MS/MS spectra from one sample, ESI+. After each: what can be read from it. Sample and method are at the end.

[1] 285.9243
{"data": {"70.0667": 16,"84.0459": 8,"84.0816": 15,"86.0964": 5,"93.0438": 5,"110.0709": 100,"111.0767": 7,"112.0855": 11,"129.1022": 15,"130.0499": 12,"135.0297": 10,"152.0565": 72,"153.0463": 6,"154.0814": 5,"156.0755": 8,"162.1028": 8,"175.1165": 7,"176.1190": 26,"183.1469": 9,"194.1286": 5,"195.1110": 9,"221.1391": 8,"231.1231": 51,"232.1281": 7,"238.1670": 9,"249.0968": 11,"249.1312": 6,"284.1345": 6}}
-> No confident formula. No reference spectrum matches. tR 0.4 min.

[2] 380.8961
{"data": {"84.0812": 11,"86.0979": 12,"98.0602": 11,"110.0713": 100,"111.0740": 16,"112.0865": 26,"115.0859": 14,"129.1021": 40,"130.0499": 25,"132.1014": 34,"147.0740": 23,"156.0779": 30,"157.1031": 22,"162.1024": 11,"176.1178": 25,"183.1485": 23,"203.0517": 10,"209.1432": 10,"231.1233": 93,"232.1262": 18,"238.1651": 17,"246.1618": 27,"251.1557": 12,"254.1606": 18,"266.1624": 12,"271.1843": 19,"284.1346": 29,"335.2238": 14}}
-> Low-mass fragments fit 130.0499 C5H8NO3+, 129.1021 C6H13N2O+, 115.0859 C5H11N2O+, 98.0602 C5H8NO+, 84.0812 C5H10N+. No confident formula. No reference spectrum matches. tR 0.4 min.

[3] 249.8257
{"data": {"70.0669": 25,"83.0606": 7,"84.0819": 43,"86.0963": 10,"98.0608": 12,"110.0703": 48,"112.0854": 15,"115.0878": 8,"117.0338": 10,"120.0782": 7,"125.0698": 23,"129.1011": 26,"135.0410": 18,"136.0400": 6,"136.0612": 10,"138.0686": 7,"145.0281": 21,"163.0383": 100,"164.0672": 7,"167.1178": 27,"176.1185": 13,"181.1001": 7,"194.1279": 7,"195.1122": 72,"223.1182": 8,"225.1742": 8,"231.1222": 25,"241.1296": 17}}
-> No confident formula. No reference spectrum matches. tR 0.4 min.

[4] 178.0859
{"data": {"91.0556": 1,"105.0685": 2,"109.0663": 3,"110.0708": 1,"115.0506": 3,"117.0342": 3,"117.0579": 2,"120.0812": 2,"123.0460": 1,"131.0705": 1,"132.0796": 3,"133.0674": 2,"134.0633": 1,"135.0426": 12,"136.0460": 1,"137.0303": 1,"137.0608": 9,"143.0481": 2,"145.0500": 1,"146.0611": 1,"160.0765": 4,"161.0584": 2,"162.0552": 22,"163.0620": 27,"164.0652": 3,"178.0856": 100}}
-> Mass differences fit CH2O2 to 132.0796. Low-mass fragments fit 132.0796 C9H10N+, 120.0812 C8H10N+. No confident formula. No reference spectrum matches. tR 0.5 min.

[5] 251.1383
{"data": {"72.0811": [4, "C4H10N+"],"84.0808": [5, "C5H10N+"],"89.0387": [7, "C7H5+"],"110.0704": 5,"117.0335": [8, "C8H5O+"],"120.0826": 5,"125.0702": [4, "C6H9N2O+"],"129.1010": [6, "C6H13N2O+"],"135.0439": [33, "C8H7O2+"],"145.0290": 15,"163.0383": [100, "C9H7O3+ caffeoyl acylium"],"164.0435": 8,"195.1115": [11, "C10H15N2O2+"],"231.1269": 4}}
-> [M+H]+ of C13H18N2O3, probably Caffeoyl putrescin, NCCCCNC(=O)C=Cc1ccc(O)c(O)c1. Class: Cinnamic acids and derivatives. Confidence 0.85. tR 0.5 min.
Ranked candidates for C13H18N2O3 [M+H]+: Caffeoyl putrescin, NCCCCNC(=O)C=Cc1ccc(O)c(O)c1, p=0.85; not listed, p=0.15

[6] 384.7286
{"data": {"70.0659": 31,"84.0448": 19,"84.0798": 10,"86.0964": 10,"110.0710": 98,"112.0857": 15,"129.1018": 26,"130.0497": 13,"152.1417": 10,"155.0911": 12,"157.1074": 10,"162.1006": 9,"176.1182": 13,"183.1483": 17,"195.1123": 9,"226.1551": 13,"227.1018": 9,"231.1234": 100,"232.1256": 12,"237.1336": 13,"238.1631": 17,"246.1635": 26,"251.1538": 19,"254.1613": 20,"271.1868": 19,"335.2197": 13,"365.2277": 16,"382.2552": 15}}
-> Low-mass fragments fit 157.1074 C6H13N4O+, 130.0497 C5H8NO3+, 86.0964 C5H12N+, 84.0798 C5H10N+, 84.0448 C4H6NO+, 70.0659 C4H8N+. No confident formula. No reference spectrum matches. tR 0.5 min.

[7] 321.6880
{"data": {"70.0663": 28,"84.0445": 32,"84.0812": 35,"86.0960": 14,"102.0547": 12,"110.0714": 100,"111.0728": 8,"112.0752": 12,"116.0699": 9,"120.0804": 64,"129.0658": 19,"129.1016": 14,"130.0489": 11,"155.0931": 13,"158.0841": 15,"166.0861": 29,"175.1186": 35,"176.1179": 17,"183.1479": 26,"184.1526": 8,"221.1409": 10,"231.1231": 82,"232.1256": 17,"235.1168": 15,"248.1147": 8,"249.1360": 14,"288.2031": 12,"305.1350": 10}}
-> Low-mass fragments fit 120.0804 C8H10N+, 116.0699 C5H10NO2+, 102.0547 C4H8NO2+, 86.0960 C5H12N+, 84.0812 C5H10N+, 84.0445 C4H6NO+. No confident formula. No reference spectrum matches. tR 0.5 min.

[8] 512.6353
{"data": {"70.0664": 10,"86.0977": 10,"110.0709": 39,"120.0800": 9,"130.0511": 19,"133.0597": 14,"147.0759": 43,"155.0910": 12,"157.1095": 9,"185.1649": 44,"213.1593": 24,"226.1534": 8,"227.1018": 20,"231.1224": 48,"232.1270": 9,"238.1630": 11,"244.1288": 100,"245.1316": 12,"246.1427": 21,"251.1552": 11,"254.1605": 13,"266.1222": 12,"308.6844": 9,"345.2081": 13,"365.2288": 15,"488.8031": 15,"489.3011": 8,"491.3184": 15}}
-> Low-mass fragments fit 147.0759 C5H11N2O3+, 120.0800 C8H10N+, 110.0709 C5H8N3+. No confident formula. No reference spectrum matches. tR 0.5 min.

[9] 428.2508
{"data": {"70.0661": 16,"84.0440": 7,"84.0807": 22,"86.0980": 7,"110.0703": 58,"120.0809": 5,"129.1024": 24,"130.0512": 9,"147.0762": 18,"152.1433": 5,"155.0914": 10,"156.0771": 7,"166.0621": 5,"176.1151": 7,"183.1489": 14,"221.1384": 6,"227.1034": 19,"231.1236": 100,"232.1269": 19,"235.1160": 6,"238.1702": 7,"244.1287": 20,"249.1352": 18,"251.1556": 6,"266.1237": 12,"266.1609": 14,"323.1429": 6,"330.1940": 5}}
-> Low-mass fragments fit 147.0762 C5H11N2O3+, 129.1024 C6H13N2O+, 120.0809 C8H10N+, 110.0703 C5H8N3+, 84.0807 C5H10N+, 84.0440 C4H6NO+. No confident formula. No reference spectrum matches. tR 0.5 min.

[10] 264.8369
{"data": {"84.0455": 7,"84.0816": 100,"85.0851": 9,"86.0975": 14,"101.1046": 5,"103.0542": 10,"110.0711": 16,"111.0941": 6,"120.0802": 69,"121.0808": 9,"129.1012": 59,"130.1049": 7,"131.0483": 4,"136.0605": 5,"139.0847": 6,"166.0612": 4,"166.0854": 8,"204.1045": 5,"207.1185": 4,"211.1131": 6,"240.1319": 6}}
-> No confident formula. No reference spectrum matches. tR 0.5 min.

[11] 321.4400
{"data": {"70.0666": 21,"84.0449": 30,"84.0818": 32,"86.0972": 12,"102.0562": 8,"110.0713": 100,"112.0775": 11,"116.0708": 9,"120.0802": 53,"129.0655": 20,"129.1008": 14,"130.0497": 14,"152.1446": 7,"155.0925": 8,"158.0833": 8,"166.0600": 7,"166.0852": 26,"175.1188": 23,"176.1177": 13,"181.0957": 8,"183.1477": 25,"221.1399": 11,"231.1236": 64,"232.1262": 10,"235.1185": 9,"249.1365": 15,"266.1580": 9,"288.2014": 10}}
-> Low-mass fragments fit 120.0802 C8H10N+, 116.0708 C5H10NO2+, 86.0972 C5H12N+, 84.0449 C4H6NO+. No confident formula. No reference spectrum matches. tR 0.6 min.

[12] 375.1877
{"data": {"84.0447": [62, "C4H6NO+"],"86.0978": 14,"102.0554": [54, "C4H8NO2+"],"110.0245": 11,"129.0663": [15, "C5H9N2O2+"],"132.1007": [14, "C6H14NO2+"],"139.0514": 30,"141.1017": [30, "C7H13N2O+"],"155.0801": 10,"155.1169": [25, "C8H15N2O+"],"157.0603": [43, "C6H9N2O3+"],"166.0523": [17, "C11H6N2+•"],"166.0853": [55, "C9H12NO2+"],"167.0454": [13, "C7H7N2O3+"],"181.0607": [84, "C8H9N2O3+"],"183.1124": [52, "C9H15N2O2+"],"187.1087": 45,"199.0714": [45, "C8H11N2O4+"],"209.0540": 38,"212.0921": [59, "C10H14NO4+"],"216.0974": [11, "C8H14N3O4+"],"226.0821": [52, "C9H12N3O4+"],"229.1172": [25, "C10H17N2O4+"],"244.0907": 15,"246.1442": [17, "C10H20N3O4+"],"294.1445": [100, "C14H20N3O4+"],"295.1496": 12,"373.1791": 9}}
-> [M+H]+ of C15H26N4O7; a weak lead is Glu-Asn-Leu, CC(C)CC(NC(=O)C(CC(N)=O)NC(=O)C(N)CCC(=O)O)C(=O)O or something close to it. Confidence 0.51. tR 0.8 min.
Ranked candidates for C15H26N4O7 [M+H]+: Glu-Asn-Leu, CC(C)CC(NC(=O)C(CC(N)=O)NC(=O)C(N)CCC(=O)O)C(=O)O, p=0.21; Glu-Asn-Ile, CCC(C)C(NC(=O)C(CC(N)=O)NC(=O)C(N)CCC(=O)O)C(=O)O, p=0.07; not listed, p=0.72

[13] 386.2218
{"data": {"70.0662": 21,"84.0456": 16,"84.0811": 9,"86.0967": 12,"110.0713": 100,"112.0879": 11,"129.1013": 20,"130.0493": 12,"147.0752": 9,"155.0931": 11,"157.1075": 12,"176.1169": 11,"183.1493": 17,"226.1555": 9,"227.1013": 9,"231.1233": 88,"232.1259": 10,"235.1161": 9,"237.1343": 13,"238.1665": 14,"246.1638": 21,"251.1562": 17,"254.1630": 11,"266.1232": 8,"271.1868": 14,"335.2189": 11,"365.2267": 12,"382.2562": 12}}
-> Low-mass fragments fit 157.1075 C6H13N4O+, 147.0752 C5H11N2O3+, 130.0493 C5H8NO3+, 86.0967 C5H12N+, 84.0811 C5H10N+. No confident formula. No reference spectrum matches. tR 1.0 min.

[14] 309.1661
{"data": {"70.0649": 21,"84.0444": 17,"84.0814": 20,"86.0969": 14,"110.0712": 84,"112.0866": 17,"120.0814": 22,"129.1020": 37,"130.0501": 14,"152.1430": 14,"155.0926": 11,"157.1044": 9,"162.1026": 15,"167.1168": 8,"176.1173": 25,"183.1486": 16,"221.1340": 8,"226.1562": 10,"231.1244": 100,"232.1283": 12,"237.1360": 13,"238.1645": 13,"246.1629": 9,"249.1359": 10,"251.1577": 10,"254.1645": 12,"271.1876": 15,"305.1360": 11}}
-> Ion formula probably C12H25N2O7+. The call may need more than this one scan. tR 1.0 min.

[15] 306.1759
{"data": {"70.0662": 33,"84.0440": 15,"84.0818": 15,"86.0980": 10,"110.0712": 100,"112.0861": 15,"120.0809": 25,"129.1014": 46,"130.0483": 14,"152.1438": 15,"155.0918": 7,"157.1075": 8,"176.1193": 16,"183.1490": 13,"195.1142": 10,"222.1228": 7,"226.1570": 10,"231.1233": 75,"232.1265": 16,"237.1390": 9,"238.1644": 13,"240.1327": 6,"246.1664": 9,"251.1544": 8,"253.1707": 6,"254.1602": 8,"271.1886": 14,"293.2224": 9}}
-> Low-mass fragments fit 157.1075 C6H13N4O+, 155.0918 C6H11N4O+, 112.0861 C5H10N3+, 84.0440 C4H6NO+. No confident formula. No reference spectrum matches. tR 1.0 min.

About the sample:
Source given for the study: food metagenome
MS platform: maXis
Preparation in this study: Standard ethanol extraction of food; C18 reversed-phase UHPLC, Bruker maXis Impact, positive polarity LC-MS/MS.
This injection: method: C18 RP-UHPLC, maXis Impact, positive LC-MS/MS; extract: ethanol
Data set: GFOP - Food - Plate13 complex
Keywords: Global FoodOmics, GFOP, food, complex foods, metabolome, microbiome
MassIVE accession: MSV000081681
